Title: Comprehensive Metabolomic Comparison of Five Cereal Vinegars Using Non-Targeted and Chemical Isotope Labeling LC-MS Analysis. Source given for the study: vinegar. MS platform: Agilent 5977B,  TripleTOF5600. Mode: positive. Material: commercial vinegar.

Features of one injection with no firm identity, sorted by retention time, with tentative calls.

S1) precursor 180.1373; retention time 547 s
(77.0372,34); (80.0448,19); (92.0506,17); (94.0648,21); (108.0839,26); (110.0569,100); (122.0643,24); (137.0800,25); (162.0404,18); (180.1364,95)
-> Low-mass fragments fit 94.0648 C6H8N+.

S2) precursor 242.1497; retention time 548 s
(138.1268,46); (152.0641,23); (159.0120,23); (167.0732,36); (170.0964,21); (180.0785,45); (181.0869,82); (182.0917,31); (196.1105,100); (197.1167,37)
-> Candidate ion formulas, none certain: C11H20N3O3+ (54% of fragment height).

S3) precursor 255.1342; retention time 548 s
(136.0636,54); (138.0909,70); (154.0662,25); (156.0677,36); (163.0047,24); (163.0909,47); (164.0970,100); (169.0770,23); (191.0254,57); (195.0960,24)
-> Unassigned.

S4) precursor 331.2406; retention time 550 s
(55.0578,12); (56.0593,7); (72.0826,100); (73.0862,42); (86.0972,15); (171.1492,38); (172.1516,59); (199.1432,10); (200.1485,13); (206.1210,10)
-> Best ion formula, uncertain: C16H32N3O4+. The selected precursor is its M+1 isotope peak.

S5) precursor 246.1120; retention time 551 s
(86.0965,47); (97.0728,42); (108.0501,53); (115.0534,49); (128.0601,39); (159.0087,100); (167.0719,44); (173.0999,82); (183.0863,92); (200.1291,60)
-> Best ion formula, uncertain: C14H16NO3+. Much of the strong signal is not assigned to this ion.

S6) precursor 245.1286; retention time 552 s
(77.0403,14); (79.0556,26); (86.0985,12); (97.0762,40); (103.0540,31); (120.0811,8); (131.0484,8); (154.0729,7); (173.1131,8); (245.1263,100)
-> Low-mass fragments fit 120.0811 C8H10N+, 103.0540 C8H7+, 97.0762 C5H9N2+. Often a marker: 120.0811 (phenylalanine immonium); isomers are possible.

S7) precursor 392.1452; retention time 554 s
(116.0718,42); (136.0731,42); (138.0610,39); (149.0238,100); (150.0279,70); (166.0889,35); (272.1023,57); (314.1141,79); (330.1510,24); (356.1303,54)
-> Low-mass fragments fit 116.0718 C5H10NO2+.

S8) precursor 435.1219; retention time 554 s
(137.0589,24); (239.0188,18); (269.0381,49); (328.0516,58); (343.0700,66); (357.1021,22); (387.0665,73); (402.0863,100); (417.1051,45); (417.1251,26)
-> Candidate ion formulas, none certain: C20H23N2O7S+ (78% of fragment height).

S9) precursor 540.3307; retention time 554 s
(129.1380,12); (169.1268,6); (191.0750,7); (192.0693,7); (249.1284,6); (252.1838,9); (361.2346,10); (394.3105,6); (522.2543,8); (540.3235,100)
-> Low-mass fragments fit 129.1380 C7H17N2+.

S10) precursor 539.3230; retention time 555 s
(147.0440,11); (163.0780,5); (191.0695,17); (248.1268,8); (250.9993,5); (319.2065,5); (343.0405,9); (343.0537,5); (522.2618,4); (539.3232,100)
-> Not annotated.

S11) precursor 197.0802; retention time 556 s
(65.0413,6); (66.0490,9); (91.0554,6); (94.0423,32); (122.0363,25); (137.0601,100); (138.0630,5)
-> Best ion formula, uncertain: C10H13O4+. This spectrum alone may not be enough to confirm it.
Chance of each structure for C10H12O4 [M+H]+: 4Hydroxy3MEthoxyPhenylPropionic acid, COc1cc(CCC(=O)O)ccc1O: 0.25 | COC(=O)Cc1ccc(O)c(OC)c1: 0.08 | none of these: 0.67
Peak assignments: m/z 137.0601 C8H9O2+ loss of C2H4O2 | m/z 122.0363 C7H6O2+• | m/z 94.0423 C6H6O+• | m/z 91.0554 C7H7+ loss of C3H6O4

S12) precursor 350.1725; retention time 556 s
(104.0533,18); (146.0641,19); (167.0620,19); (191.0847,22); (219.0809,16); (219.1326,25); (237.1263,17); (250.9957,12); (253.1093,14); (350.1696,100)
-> No confident match or formula.

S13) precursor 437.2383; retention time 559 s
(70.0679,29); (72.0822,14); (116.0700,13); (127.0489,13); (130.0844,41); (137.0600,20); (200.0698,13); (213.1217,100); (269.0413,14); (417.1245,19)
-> The ion is C21H33N4O6+. A better scan would help confirm this.

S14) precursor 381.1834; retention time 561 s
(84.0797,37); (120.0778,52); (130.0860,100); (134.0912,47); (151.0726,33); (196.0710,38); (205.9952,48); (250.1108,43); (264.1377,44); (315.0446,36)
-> Unknown.

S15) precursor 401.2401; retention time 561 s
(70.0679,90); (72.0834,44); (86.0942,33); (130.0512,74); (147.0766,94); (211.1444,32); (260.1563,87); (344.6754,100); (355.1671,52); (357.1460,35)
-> No annotation.
